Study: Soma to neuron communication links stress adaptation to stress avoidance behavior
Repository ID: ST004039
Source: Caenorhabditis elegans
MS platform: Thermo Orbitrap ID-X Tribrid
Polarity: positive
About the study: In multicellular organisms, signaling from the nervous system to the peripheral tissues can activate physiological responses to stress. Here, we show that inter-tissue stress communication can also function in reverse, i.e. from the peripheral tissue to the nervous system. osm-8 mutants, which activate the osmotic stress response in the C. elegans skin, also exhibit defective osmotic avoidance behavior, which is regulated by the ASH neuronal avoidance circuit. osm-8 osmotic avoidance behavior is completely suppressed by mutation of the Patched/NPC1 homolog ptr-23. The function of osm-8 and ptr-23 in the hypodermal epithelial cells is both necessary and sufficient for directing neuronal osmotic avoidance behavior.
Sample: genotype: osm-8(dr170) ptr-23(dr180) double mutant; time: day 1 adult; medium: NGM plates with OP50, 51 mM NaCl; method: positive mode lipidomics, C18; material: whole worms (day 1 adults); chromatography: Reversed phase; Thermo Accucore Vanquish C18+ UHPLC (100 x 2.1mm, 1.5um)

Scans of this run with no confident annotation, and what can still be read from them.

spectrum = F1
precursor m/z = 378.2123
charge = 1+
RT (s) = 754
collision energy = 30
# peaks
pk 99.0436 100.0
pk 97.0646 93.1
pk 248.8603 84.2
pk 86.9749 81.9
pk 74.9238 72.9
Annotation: The ion is C17H32NO8+. A better scan would help confirm this. Some main peaks are unassigned, so the spectrum may be mixed.

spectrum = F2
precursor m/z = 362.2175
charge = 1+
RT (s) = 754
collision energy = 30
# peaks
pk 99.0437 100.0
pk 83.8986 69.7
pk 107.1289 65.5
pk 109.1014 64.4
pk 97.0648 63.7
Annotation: Likely formula C17H28O7 ([M+NH4]+, ion C17H32NO7+). (p = 0.72).
Ranked candidates for C17H28O7 [M+NH4]+: [6-oxo-6-(2-prop-2-enoyloxyethoxy)hexyl] 6-hydroxyhexanoate, C=CC(=O)OCCOC(=O)CCCCCOC(=O)CCCCCO, p=35%; other, p=65%
Peak formulas, by exact mass: m/z 109.1014 C8H13+; m/z 99.0437 C5H7O2+; m/z 97.0648 C6H9O+

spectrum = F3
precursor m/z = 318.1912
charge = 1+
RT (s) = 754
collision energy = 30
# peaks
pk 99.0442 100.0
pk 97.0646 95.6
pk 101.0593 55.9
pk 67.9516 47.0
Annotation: Tentative composition C15H28NO6+. (p = 0.83).
Peak formulas, by exact mass: m/z 101.0593 C5H9O2+; m/z 99.0442 C5H7O2+; m/z 97.0646 C6H9O+

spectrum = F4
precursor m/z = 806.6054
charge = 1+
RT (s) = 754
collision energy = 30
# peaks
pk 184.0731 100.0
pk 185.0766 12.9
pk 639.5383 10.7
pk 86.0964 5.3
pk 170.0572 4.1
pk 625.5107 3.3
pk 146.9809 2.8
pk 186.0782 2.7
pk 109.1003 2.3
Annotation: Likely formula C47H84NO7P ([M+H]+, ion C47H85NO7P+). Class: Glycerophospholipids. A better scan would help confirm this. (p = 0.91).
Peak formulas, by exact mass: m/z 639.5383 C45H69NO+•; m/z 184.0731 C5H15NO4P+; m/z 170.0572 C4H13NO4P+; m/z 86.0964 C5H12N+

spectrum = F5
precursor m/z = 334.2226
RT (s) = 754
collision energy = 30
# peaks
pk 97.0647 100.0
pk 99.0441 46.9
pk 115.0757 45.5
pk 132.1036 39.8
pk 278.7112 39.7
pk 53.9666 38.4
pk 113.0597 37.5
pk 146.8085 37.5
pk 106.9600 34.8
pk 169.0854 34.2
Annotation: The ion is C16H32NO6+. A better scan would help confirm this. (p = 0.93) The spectrum may be mixed.
Peak formulas, by exact mass: m/z 169.0854 C9H13O3+ (loss of C7H19NO3); m/z 115.0757 C6H11O2+; m/z 113.0597 C6H9O2+; m/z 99.0441 C5H7O2+; m/z 97.0647 C6H9O+

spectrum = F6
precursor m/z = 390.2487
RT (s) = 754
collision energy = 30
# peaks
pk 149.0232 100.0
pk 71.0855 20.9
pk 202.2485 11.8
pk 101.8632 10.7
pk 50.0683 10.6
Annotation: Tentative composition C19H36NO7+. Another ion of the same compound would help confirm this. (p = 0.57).
Peak formulas, by exact mass: m/z 149.0232 C8H5O3+; m/z 71.0855 C5H11+

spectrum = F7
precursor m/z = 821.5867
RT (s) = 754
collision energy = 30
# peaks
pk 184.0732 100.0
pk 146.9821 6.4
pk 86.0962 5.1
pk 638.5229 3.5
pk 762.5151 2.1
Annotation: Tentative composition C47H83NO8P+.

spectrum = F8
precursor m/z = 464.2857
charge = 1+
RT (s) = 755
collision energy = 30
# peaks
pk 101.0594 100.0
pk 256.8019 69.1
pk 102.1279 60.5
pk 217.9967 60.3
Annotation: Tentative composition C22H42NO9+. Another ion of the same compound would help confirm this. (p = 0.60).
Peak formulas, by exact mass: m/z 102.1279 C6H16N+; m/z 101.0594 C5H9O2+

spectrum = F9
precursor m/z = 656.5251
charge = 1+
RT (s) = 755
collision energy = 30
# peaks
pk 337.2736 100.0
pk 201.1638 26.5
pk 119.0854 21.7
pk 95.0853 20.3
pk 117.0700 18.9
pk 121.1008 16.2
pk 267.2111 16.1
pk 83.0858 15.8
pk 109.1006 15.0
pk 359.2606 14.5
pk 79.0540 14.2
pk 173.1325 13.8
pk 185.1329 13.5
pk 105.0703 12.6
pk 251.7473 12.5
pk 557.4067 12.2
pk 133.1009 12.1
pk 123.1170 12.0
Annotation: Tentative composition C41H70NO5+.
Peak formulas, by exact mass: m/z 557.4067 C34H55NO5+•; m/z 359.2606 C26H33N+•; m/z 337.2736 C21H37O3+; m/z 267.2111 C20H27+; m/z 201.1638 C15H21+; m/z 185.1329 C14H17+; m/z 173.1325 C13H17+; m/z 133.1009 C10H13+; m/z 123.1170 C9H15+; m/z 121.1008 C9H13+; m/z 119.0854 C9H11+; m/z 117.0700 C9H9+; m/z 109.1006 C8H13+; m/z 105.0703 C8H9+; m/z 95.0853 C7H11+; m/z 83.0858 C6H11+; m/z 79.0540 C6H7+

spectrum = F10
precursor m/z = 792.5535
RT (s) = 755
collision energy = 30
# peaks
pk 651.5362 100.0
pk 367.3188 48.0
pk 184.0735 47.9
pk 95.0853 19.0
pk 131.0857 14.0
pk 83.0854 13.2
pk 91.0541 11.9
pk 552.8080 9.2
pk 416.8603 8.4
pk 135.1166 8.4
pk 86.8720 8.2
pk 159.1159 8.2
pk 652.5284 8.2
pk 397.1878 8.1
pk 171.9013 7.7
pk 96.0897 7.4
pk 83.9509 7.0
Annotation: The ion is C45H79NO8P+.

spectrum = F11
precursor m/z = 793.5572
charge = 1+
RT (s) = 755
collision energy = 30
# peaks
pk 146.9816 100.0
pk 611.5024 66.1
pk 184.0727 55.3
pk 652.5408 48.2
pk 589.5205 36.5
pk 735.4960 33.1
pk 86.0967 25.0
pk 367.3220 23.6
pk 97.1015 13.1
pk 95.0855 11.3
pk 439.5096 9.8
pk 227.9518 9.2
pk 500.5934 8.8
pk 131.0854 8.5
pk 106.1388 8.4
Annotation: The ion is C45H79NO8P+. Class: Glycerophospholipids. The selected precursor is its M+1 isotope peak. (p = 0.92)

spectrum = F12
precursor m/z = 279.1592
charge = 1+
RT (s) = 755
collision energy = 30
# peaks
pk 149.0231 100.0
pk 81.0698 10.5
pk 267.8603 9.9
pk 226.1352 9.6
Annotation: Likely formula C16H22O4 ([M+H]+, ion C16H23O4+). (p = 0.81).
Ranked candidates for C16H22O4 [M+H]+: Dibutyl phthalate, CCCCOC(=O)c1ccccc1C(=O)OCCCC, p=26%; Diisobutyl phthalate, CC(C)COC(=O)c1ccccc1C(=O)OCC(C)C, p=4%; Octyl hydrogen phthalate, CCCCCCCCOC(=O)c1ccccc1C(=O)O, p=3%; other, p=67%
Peak formulas, by exact mass: m/z 149.0231 C8H5O3+ (loss of C8H18O); m/z 81.0698 C6H9+ (loss of C10H14O4)

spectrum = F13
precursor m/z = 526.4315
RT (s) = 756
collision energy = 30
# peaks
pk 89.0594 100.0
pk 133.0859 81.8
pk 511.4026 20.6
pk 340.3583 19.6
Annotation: Tentative composition C27H60NO8+. (p = 0.62)

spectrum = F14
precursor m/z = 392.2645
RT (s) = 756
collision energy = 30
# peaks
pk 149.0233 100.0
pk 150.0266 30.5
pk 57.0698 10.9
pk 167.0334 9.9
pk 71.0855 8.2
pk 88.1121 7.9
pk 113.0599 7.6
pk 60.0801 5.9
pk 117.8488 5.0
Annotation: By mass alone: 113.0599 C6H9O2+, 88.1121 C5H14N+, 71.0855 C5H11+, 57.0698 C4H9+. The spectrum may be mixed.

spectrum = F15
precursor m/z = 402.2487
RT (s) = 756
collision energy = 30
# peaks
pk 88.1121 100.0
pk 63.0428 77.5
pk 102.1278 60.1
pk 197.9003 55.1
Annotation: Tentative composition C20H36NO7+. Another ion of the same compound would help confirm this. (p = 0.82).
Peak formulas, by exact mass: m/z 102.1278 C6H16N+; m/z 88.1121 C5H14N+

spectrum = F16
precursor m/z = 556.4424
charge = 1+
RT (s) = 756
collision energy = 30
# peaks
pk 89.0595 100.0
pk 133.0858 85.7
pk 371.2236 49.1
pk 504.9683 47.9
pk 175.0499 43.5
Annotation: Tentative composition C28H62NO9+. (p = 0.89).
Ranked candidates for C28H58O9 [M+NH4]+: Octaethylene glycol monododecyl ether, CCCCCCCCCCCCOCCOCCOCCOCCOCCOCCOCCOCCO, p=30%; CCCCCCOCCOCCOCCOCCOCCOCCOCCOCCOCCCCCC, p=6%; other, p=64%
Peak formulas, by exact mass: m/z 133.0858 C6H13O3+; m/z 89.0595 C4H9O2+
